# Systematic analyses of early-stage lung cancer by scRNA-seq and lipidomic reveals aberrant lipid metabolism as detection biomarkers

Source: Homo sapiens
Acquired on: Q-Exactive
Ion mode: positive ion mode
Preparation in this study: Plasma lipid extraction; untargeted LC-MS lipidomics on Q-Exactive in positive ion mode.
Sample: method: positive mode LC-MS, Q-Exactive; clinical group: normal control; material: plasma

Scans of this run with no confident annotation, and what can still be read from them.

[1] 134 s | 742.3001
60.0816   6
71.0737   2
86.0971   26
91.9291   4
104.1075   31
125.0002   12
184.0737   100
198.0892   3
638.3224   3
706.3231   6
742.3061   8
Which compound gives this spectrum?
Small ions: 104.1075 C5H14NO+, 86.0971 C5H12N+, 60.0816 C3H10N+. Formula: undetermined. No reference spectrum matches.

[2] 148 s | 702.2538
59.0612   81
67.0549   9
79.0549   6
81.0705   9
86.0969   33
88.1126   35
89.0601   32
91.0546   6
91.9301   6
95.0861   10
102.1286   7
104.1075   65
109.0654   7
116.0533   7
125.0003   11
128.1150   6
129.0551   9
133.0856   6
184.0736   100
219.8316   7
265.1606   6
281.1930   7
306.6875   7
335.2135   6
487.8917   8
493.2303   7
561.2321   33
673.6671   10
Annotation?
Small ions: 104.1075 C5H14NO+, 102.1286 C6H16N+, 95.0861 C7H11+, 91.0546 C7H7+, 89.0601 C4H9O2+, 88.1126 C5H14N+, 86.0969 C5H12N+, 81.0705 C6H9+, 79.0549 C6H7+, 67.0549 C5H7+, 59.0612 C2H7N2+. Ranked ion formulas (unconfirmed): C26H44N3O19+ 0.08. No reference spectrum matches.

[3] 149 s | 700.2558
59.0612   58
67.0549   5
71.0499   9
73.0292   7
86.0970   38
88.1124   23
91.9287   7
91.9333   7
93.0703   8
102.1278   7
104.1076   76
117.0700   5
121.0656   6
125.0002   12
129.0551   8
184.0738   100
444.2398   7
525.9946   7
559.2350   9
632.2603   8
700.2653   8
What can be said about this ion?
Small ions: 117.0700 C9H9+, 104.1076 C5H14NO+, 102.1278 C6H16N+, 93.0703 C7H9+, 88.1124 C5H14N+, 86.0970 C5H12N+, 73.0292 C3H5O2+, 59.0612 C2H7N2+. Formula: undetermined. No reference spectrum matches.

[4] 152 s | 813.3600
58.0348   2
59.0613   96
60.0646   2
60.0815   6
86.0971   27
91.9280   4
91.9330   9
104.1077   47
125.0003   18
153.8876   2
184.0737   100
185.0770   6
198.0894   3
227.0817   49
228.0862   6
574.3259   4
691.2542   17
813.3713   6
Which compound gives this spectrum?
Small ions: 104.1077 C5H14NO+, 86.0971 C5H12N+, 60.0815 C3H10N+, 59.0613 C2H7N2+. Formula: undetermined. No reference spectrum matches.

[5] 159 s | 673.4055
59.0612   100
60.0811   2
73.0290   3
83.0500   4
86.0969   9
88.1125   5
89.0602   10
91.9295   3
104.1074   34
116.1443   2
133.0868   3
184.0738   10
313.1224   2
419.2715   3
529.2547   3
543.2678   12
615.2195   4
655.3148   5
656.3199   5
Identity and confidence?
Small ions: 104.1074 C5H14NO+, 89.0602 C4H9O2+, 88.1125 C5H14N+, 86.0969 C5H12N+, 59.0612 C2H7N2+. Formula: undetermined. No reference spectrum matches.

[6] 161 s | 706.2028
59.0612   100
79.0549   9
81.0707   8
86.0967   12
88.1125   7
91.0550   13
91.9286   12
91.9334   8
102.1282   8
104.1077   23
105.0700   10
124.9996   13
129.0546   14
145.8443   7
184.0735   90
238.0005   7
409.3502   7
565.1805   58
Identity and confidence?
Small ions: 105.0700 C8H9+, 104.1077 C5H14NO+, 102.1282 C6H16N+, 91.0550 C7H7+, 88.1125 C5H14N+, 86.0967 C5H12N+, 81.0707 C6H9+, 79.0549 C6H7+, 59.0612 C2H7N2+. Formula: undetermined. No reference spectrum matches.

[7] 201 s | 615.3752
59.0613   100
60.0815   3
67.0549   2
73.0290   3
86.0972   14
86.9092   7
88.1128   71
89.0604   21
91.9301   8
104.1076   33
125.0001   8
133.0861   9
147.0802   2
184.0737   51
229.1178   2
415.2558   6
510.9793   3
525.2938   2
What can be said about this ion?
Small ions: 104.1076 C5H14NO+, 89.0604 C4H9O2+, 88.1128 C5H14N+, 86.0972 C5H12N+, 59.0613 C2H7N2+. Formula: undetermined. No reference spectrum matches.

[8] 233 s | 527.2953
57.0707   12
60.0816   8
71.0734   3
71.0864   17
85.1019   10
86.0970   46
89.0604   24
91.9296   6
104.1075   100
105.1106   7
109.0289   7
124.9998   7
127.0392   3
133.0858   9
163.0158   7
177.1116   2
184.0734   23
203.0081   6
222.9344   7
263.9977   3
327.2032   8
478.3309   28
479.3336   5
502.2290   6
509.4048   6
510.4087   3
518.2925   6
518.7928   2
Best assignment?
Small ions: 104.1075 C5H14NO+, 89.0604 C4H9O2+, 86.0970 C5H12N+, 85.1019 C6H13+, 71.0864 C5H11+, 60.0816 C3H10N+, 57.0707 C4H9+. Formula: undetermined. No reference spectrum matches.

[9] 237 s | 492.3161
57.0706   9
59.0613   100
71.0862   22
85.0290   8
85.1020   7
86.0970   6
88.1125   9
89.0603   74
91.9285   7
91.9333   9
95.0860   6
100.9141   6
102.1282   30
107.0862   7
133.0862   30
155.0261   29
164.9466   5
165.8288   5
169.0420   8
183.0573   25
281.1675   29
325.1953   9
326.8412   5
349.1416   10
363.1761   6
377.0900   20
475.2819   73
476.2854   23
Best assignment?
Small ions: 107.0862 C8H11+, 102.1282 C6H16N+, 95.0860 C7H11+, 89.0603 C4H9O2+, 88.1125 C5H14N+, 86.0970 C5H12N+, 85.1020 C6H13+, 85.0290 C4H5O2+, 71.0862 C5H11+, 59.0613 C2H7N2+, 57.0706 C4H9+. Formula: undetermined. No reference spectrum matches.

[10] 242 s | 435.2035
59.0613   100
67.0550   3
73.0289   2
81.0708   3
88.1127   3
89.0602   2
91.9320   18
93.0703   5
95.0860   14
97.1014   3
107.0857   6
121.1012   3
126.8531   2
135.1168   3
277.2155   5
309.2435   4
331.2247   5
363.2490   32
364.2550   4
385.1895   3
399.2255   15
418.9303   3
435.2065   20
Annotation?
Small ions: 107.0857 C8H11+, 95.0860 C7H11+, 59.0613 C2H7N2+. Formula: undetermined. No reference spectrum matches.

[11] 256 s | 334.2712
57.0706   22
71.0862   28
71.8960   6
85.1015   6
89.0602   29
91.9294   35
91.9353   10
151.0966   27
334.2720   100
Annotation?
Composition C19H37NNaO2+; not identified further. This ion alone may not settle the call. Confidence 0.97.
Fragment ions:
- 334.2720 = C19H37NNaO2+ (precursor)
- 85.1015 = C6H13+
- 71.0862 = C5H11+
- 57.0706 = C4H9+

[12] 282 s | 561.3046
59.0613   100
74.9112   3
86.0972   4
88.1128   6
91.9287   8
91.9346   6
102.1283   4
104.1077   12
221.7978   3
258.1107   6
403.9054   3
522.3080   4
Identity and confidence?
Small ions: 104.1077 C5H14NO+, 88.1128 C5H14N+, 59.0613 C2H7N2+. Formula: undetermined. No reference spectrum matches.

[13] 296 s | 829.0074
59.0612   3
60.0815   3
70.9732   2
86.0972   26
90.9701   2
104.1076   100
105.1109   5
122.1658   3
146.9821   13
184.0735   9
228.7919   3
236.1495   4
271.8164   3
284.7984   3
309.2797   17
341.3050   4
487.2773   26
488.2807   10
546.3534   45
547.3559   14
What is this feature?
Small ions: 104.1076 C5H14NO+, 86.0972 C5H12N+. Formula: undetermined. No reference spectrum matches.

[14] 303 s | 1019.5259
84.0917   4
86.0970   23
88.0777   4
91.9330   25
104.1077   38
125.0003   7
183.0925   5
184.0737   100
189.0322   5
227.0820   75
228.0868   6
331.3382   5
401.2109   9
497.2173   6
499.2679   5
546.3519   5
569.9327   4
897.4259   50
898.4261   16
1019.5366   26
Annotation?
Small ions: 104.1077 C5H14NO+, 86.0970 C5H12N+. Formula: undetermined. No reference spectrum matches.

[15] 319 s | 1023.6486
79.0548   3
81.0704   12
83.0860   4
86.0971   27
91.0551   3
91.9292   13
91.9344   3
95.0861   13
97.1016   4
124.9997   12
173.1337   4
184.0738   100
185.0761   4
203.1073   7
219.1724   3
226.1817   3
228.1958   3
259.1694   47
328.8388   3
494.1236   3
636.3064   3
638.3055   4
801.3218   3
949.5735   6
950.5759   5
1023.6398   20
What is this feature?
Small ions: 95.0861 C7H11+, 86.0971 C5H12N+, 81.0704 C6H9+. Formula: undetermined. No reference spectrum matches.

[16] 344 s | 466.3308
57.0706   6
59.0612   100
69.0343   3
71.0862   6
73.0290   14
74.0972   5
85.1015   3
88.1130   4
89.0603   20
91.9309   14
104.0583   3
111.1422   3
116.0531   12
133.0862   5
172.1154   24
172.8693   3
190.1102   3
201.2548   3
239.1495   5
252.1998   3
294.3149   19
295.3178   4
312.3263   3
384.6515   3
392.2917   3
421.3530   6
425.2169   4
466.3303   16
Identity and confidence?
Composition C23H49NO6P+; not identified further. A better scan would help confirm this. Some main peaks are unassigned, so the spectrum may be mixed.

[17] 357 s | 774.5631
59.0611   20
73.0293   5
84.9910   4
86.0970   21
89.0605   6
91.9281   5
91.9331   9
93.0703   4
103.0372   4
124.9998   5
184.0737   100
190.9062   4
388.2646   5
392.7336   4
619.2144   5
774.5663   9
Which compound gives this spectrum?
Likely the lipid PC 34:2;O (C42H80NO9P, [M+H]+). Confidence 0.84.
Fragment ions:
- 774.5663 = C42H81NO9P+ (precursor)
- 124.9998 = C2H6O4P+
- 93.0703 = C7H9+
- 86.0970 = C5H12N+
- 73.0293 = C3H5O2+

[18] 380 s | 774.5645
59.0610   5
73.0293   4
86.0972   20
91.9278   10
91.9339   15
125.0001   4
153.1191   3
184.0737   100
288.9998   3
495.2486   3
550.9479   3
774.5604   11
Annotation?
Likely the lipid PC 34:2;O (C42H80NO9P, [M+H]+). Confidence 0.86.
Fragment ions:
- 774.5604 = C42H81NO9P+ (precursor)
- 125.0001 = C2H6O4P+
- 86.0972 = C5H12N+
- 73.0293 = C3H5O2+

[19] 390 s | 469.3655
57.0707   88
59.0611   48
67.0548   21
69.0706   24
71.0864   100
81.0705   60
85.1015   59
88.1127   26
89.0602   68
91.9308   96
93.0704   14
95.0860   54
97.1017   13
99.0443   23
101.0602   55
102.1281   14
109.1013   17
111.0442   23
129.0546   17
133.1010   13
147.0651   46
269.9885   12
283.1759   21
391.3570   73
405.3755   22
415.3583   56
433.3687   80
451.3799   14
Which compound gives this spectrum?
Ion formula probably C31H49O3+. This spectrum alone may not be enough to confirm it. Confidence 0.55.
Fragment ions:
- 415.3583 = C28H47O2+ (loss of C3H2O)
- 133.1010 = C10H13+
- 129.0546 = C6H9O3+
- 111.0442 = C6H7O2+
- 109.1013 = C8H13+
- 101.0602 = C5H9O2+
- 99.0443 = C5H7O2+
- 97.1017 = C7H13+
- 95.0860 = C7H11+
- 93.0704 = C7H9+
- 85.1015 = C6H13+
- 81.0705 = C6H9+
- 71.0864 = C5H11+
- 69.0706 = C5H9+
- 67.0548 = C5H7+
- 57.0707 = C4H9+
